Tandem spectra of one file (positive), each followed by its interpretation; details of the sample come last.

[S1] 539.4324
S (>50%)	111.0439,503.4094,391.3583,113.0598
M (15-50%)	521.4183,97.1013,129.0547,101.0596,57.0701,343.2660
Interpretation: Losses from the precursor: H2O to 521.4183, 2 H2O to 503.4094. By mass alone: 129.0547 C6H9O3+, 113.0598 C6H9O2+, 111.0439 C6H7O2+, 101.0596 C5H9O2+, 97.1013 C7H13+, 57.0701 C4H9+.

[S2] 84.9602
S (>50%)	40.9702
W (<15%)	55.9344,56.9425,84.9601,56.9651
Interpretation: Likely inorganic or metal-containing ion.

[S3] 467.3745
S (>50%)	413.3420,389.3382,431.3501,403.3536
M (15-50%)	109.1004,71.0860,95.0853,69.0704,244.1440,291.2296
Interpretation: Tentative composition C28H51O5+.
Fragment ions: 69.0704: C5H9+ | 71.0860: C5H11+ | 95.0853: C7H11+ | 109.1004: C8H13+ | 413.3420: C28H45O2+ (3 H2O lost) | 431.3501: C28H47O3+ (2 H2O lost)

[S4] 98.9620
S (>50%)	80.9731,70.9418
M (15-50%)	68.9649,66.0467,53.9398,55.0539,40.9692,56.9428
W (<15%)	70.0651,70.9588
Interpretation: Likely inorganic or metal-containing ion.

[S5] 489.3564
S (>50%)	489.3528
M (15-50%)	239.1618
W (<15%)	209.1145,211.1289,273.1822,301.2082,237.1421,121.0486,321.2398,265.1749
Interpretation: Tentative composition C28H50NaO5+.
Fragment ions: 121.0486: C4H9O4+ | 209.1145: C10H18NaO3+ | 239.1618: C12H24NaO3+ | 273.1822: C16H26NaO2+ | 321.2398: C18H34NaO3+ (C10H16O2 lost) | 489.3528: C28H50NaO5+ precursor

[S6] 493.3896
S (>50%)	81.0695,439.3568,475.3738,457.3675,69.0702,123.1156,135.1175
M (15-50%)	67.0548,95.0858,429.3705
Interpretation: Tentative composition C30H53O5+.
Fragment ions: 67.0548: C5H7+ | 69.0702: C5H9+ | 81.0695: C6H9+ | 95.0858: C7H11+ | 135.1175: C10H15+ | 429.3705: C29H49O2+ (CH2O2 + H2O lost) | 439.3568: C30H47O2+ (3 H2O lost) | 457.3675: C30H49O3+ (2 H2O lost)

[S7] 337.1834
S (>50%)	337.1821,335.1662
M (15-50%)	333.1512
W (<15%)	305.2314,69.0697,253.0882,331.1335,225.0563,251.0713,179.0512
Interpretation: Reads as iron adduct ion (FeC18H33O2+).

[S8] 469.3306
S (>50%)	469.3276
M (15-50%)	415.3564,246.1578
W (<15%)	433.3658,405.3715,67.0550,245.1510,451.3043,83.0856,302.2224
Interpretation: By mass alone: 83.0856 C6H11+.

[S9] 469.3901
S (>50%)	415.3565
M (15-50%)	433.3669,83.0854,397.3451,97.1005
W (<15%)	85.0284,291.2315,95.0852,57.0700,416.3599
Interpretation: Tentative composition C28H53O5+. A better scan would help confirm this.
Fragment ions: 57.0700: C4H9+ | 83.0854: C6H11+ | 85.0284: C4H5O2+ | 95.0852: C7H11+ | 97.1005: C7H13+ | 397.3451: C28H45O+ (H8O4 lost) | 415.3565: C28H47O2+ (3 H2O lost) | 433.3669: C28H49O3+ (2 H2O lost)

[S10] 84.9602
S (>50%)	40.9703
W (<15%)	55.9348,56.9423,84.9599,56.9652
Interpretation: Likely inorganic or metal-containing ion.

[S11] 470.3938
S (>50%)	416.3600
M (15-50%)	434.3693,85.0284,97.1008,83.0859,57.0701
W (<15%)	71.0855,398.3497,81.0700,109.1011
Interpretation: Losses from the precursor: 3 H2O to 416.3600. By mass alone: 109.1011 C8H13+, 97.1008 C7H13+, 85.0284 C4H5O2+, 83.0859 C6H11+, 81.0700 C6H9+, 71.0855 C5H11+, 57.0701 C4H9+.

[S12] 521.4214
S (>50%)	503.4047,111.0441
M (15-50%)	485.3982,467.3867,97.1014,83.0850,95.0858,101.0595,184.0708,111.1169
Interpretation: Tentative composition C32H57O5+.
Fragment ions: 83.0850: C6H11+ | 95.0858: C7H11+ | 97.1014: C7H13+ | 101.0595: C5H9O2+ | 111.0441: C6H7O2+ | 111.1169: C8H15+ | 467.3867: C32H51O2+ (3 H2O lost) | 485.3982: C32H53O3+ (2 H2O lost)

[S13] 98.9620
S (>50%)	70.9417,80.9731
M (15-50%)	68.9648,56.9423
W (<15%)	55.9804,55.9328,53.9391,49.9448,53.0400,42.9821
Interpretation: Likely inorganic or metal-containing ion.

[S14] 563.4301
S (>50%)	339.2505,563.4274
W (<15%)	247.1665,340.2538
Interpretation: Tentative composition C32H60NaO6+.
Fragment ions: 247.1665: C14H24NaO2+ | 339.2505: C18H36NaO4+ | 563.4274: C32H60NaO6+ precursor

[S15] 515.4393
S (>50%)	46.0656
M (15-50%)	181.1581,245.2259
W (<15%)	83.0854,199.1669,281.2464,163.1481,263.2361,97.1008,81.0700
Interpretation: By mass alone: 163.1481 C12H19+, 97.1008 C7H13+, 83.0854 C6H11+, 81.0700 C6H9+, 46.0656 C2H8N+.

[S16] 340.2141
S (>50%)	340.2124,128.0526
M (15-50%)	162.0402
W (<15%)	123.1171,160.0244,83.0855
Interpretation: By mass alone: 123.1171 C9H15+. Ranked ion formulas (unconfirmed): C19H34NS2+, score 0.20.

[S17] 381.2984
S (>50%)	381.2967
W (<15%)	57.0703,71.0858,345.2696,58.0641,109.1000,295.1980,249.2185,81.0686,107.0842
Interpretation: Tentative composition C21H42NaO4+. The call may need more than this one scan.

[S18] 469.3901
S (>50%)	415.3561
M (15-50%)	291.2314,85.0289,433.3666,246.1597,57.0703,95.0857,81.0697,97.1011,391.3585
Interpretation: Losses from the precursor: 2 H2O to 433.3666, 3 H2O to 415.3561. Ranked ion formulas (unconfirmed): C28H53O5+, score 0.59. Top candidate: [M+H]+ of C28H52O5. Assuming C28H53O5+: fragments: 433.3666 C28H49O3+, 415.3561 C28H47O2+, 97.1011 C7H13+, 95.0857 C7H11+, 85.0289 C4H5O2+, 81.0697 C6H9+, 57.0703 C4H9+.

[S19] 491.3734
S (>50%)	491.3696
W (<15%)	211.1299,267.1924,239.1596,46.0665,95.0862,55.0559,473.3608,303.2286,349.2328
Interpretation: Losses from the precursor: H2O to 473.3608.

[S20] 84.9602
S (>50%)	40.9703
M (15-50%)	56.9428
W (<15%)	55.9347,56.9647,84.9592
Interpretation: Likely inorganic or metal-containing ion.

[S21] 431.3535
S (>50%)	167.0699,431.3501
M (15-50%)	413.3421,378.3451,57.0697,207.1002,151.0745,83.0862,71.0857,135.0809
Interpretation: Ion C28H47O3+, likely [M+H]+ of C28H46O3; structure open.
Fragment ions: 57.0697: C4H9+ | 71.0857: C5H11+ | 83.0862: C6H11+ | 135.0809: C9H11O+ | 151.0745: C9H11O2+ | 167.0699: C9H11O3+ | 413.3421: C28H45O2+ (H2O lost) | 431.3501: C28H47O3+ precursor
Possible structures for C28H46O3 [M+H]+ (probability): 0.25 CC(=CCC1=C(O)C(C)=C(C)C(=O)C1=O)CCCC(C)CCCC(C)CCCC(C)C | 0.19 CC1=C(C)C2=C(CCC(C)(CCCC(C)CCCC(C)CCCC(C)C)O2)C(=O)C1=O | 0.03 2-hexadecyl-2,7,8-trimethyl-3,4-dihydrochromene-5,6-dione, CCCCCCCCCCCCCCCCC1(C)CCC2=C(O1)C(C)=C(C)C(=O)C2=O | 0.53 something else

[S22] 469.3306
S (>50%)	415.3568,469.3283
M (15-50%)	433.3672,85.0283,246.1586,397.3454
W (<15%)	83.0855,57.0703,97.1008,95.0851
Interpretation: Tentative composition C28H46NaO4+. Another ion of the same compound would help confirm this.

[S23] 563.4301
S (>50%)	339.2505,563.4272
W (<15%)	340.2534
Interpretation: Tentative composition C32H60NaO6+.
Fragment ions: 339.2505: C18H36NaO4+ | 563.4272: C32H60NaO6+ precursor

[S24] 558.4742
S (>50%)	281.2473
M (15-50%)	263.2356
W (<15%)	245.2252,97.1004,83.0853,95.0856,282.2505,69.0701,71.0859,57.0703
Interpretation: Ion C32H64NO6+, likely [M+NH4]+ of C32H60O6; structure open.
Fragment ions: 57.0703: C4H9+ | 69.0701: C5H9+ | 71.0859: C5H11+ | 83.0853: C6H11+ | 95.0856: C7H11+ | 97.1004: C7H13+ | 245.2252: C18H29+ | 263.2356: C18H31O+ | 281.2473: C18H33O2+

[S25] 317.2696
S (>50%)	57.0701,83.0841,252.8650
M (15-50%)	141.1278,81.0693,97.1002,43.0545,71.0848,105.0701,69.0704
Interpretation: Composition C18H37O4+; not identified further.

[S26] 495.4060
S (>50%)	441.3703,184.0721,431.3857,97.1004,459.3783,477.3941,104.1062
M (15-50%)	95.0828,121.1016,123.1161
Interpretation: Losses from the precursor: H2O to 477.3941. By mass alone: 123.1161 C9H15+, 121.1016 C9H13+, 97.1004 C7H13+.

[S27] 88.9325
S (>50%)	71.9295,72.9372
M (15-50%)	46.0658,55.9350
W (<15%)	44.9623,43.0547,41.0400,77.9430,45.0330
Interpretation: Reads as iron adduct ion (FeHO2+).

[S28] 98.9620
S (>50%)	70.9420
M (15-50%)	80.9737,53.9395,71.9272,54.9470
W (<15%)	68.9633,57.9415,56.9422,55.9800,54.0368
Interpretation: Likely inorganic or metal-containing ion.

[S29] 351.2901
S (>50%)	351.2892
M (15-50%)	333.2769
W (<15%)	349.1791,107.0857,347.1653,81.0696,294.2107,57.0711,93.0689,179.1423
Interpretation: Composition C22H39O3+; not identified further.

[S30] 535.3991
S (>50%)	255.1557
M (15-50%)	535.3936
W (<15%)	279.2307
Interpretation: Tentative composition C30H56NaO6+.
Fragment ions: 255.1557: C12H24NaO4+ | 279.2307: C18H31O2+ | 535.3936: C30H56NaO6+ precursor

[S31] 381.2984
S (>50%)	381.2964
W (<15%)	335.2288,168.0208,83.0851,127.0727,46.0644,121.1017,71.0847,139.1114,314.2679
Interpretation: Tentative composition C21H42NaO4+. The call may need more than this one scan.

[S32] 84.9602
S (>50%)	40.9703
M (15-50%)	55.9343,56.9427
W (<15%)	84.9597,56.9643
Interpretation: Likely inorganic or metal-containing ion.

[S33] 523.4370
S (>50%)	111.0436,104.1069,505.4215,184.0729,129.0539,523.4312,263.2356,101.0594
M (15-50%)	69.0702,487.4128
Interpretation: Losses from the precursor: 2 H2O to 487.4128. By mass alone: 104.1069 C5H14NO+, 101.0594 C5H9O2+, 69.0702 C5H9+. Often a marker: 104.1069 (choline); isomers are possible.

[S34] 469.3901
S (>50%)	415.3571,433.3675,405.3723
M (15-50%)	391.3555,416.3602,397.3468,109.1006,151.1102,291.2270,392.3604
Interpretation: Losses from the precursor: 2 H2O to 433.3675, 3 H2O to 415.3571, CH2O2 + H2O to 405.3723. Ranked ion formulas (unconfirmed): C28H53O5+, score 0.77. Top candidate: [M+H]+ of C28H52O5. Assuming C28H53O5+: fragment formulas: 433.3675 C28H49O3+, 415.3571 C28H47O2+, 405.3723 C27H49O2+, 397.3468 C28H45O+, 391.3555 C26H47O2+, 109.1006 C8H13+.

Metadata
Organism or sample type: Homo sapiens
MS platform: 6545 Q-TOF LC/MS
Dose: 10 uL injection
Dataset: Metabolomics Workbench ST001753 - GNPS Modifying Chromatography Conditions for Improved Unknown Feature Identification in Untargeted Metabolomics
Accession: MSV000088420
